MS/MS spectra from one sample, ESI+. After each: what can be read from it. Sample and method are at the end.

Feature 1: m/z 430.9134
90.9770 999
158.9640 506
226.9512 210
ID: Reads as salt cluster ion (C6H6O12Na7+). Confidence 0.84. Retention 476 s.

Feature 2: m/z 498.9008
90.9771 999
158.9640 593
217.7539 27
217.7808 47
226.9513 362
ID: Reads as salt cluster ion (C7H3O10F6Na6+). Confidence 0.96. Retention 479 s.

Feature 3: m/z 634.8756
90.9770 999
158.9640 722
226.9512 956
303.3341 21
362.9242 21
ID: Likely inorganic or metal-containing ion. Confidence 0.80. Retention 481 s.

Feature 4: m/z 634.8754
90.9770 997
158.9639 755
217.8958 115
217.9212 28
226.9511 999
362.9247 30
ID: Likely inorganic or metal-containing ion. Confidence 0.80. Retention 486 s.

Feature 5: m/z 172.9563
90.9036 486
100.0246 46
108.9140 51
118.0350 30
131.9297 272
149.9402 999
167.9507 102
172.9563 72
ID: Likely inorganic or metal-containing ion. Confidence 0.80. Retention 490 s.

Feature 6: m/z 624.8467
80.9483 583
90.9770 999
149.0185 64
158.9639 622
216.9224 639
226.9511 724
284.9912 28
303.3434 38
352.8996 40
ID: Likely inorganic or metal-containing ion. Confidence 0.80. Retention 483 s.

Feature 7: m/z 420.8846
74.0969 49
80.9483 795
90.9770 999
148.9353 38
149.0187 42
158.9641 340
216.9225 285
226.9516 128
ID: Likely inorganic or metal-containing ion. Confidence 0.80. Retention 480 s.

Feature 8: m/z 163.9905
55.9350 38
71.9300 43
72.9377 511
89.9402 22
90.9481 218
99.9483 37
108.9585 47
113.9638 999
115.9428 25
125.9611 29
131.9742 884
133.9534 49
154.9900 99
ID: Likely inorganic or metal-containing ion. Confidence 0.80. Retention 488 s.

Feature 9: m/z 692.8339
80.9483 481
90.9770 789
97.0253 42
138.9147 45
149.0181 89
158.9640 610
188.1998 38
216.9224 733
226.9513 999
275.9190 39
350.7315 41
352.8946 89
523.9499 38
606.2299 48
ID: Likely inorganic or metal-containing ion. Confidence 0.80. Retention 478 s.

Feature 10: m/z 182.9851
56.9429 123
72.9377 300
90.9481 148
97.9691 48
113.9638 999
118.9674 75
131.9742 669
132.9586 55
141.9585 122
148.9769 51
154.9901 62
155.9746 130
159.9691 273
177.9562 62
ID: Likely inorganic or metal-containing ion. Confidence 0.80. Retention 488 s.

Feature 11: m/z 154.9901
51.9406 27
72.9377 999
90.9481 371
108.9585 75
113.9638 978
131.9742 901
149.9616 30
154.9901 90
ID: Likely inorganic or metal-containing ion. Confidence 0.80. Retention 490 s.

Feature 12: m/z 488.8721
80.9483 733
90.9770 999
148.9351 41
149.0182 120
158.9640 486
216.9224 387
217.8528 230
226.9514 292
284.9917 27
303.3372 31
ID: Likely inorganic or metal-containing ion. Confidence 0.80. Retention 482 s.

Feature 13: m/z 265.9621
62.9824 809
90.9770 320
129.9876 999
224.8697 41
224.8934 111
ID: Likely inorganic or metal-containing ion. Confidence 0.80. Retention 475 s.

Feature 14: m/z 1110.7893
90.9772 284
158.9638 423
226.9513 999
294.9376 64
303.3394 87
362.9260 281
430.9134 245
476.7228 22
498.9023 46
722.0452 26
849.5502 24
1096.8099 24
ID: Reads as salt cluster ion (C16H12O28F6Na15+). Confidence 0.89. Retention 478 s.

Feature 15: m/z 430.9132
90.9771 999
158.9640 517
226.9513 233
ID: Reads as salt cluster ion (C6H6O12Na7+). Confidence 0.84. Retention 481 s.

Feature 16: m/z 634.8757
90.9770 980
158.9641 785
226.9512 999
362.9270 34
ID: Likely inorganic or metal-containing ion. Confidence 0.80. Retention 475 s.

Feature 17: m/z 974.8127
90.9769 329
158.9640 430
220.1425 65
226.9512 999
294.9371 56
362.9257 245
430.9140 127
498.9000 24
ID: Reads as salt cluster ion (C14H10O24F6Na13+). Confidence 0.88. Retention 478 s.

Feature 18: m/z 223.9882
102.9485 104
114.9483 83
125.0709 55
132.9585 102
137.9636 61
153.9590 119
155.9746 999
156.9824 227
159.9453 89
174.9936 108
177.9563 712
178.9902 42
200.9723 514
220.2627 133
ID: Likely inorganic or metal-containing ion. Confidence 0.80. Retention 494 s.

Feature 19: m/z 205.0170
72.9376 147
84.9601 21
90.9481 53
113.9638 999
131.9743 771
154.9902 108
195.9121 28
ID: Likely inorganic or metal-containing ion. Confidence 0.80. Retention 496 s.

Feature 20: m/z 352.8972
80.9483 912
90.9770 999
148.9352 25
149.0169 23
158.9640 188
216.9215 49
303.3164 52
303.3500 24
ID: Likely inorganic or metal-containing ion. Confidence 0.80. Retention 480 s.

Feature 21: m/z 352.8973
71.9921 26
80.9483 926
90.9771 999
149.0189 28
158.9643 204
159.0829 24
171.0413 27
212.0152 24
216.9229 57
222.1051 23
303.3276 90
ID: Likely inorganic or metal-containing ion. Confidence 0.80. Retention 475 s.

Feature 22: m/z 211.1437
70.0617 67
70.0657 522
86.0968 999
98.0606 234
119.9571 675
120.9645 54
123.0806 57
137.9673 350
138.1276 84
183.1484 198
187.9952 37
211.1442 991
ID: [M+H]+ of C11H18N2O2; a weak lead is Cyclo(proline-leucine), CC(C)CC1NC(=O)C2CCCN2C1=O or something close to it. Class: Carboxylic acids and derivatives. Confidence 0.56. Retention 489 s.
Possible structures for C11H18N2O2 [M+H]+ (probability): Cyclo(proline-leucine), CC(C)CC1NC(=O)C2CCCN2C1=O: 56% | CCCCC1NC(=O)C2CCCN2C1=O: 6% | something else: 38%
Fragment ions: 211.1442 = C11H19N2O2+ precursor | 183.1484 = C10H19N2O+ loss of CO | 138.1276 = C9H16N+ loss of C2H3NO2 | 123.0806 = C8H11O+ loss of C3H8N2O | 98.0606 = C5H8NO+ | 86.0968 = C5H12N+ | 70.0657 = C4H8N+

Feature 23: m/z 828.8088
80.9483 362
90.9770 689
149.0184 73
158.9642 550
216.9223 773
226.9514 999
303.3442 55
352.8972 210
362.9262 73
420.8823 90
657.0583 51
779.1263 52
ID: Reads as salt cluster ion (C11H11O22ClNa13+). Confidence 0.81. Retention 477 s.

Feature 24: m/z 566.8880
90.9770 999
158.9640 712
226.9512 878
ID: Likely inorganic or metal-containing ion. Confidence 0.80. Retention 485 s.

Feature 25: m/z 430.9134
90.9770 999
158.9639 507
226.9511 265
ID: Reads as salt cluster ion (C6H6O12Na7+). Confidence 0.84. Retention 487 s.

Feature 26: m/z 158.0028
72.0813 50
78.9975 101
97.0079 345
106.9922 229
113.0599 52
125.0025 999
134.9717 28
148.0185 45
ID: Unknown. Retention 495 s.

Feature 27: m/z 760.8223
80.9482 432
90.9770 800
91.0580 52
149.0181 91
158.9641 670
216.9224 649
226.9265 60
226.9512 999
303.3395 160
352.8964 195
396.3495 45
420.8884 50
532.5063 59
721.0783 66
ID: Reads as salt cluster ion (C10H10O20ClNa12+). Confidence 0.74. Retention 479 s.

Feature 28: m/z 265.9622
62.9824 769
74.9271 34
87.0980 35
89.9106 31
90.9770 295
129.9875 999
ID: Likely inorganic or metal-containing ion. Confidence 0.80. Retention 481 s.

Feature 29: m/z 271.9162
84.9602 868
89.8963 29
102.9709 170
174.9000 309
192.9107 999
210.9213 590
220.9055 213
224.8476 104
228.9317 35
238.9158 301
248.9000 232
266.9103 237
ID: Likely inorganic or metal-containing ion. Confidence 0.80. Retention 497 s.

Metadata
Organism: Bacillus subtilis
MS platform: Q Exactive HF
Preparation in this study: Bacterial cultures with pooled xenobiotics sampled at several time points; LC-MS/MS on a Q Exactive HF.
Time: time point 3
Method: Q Exactive HF
Title: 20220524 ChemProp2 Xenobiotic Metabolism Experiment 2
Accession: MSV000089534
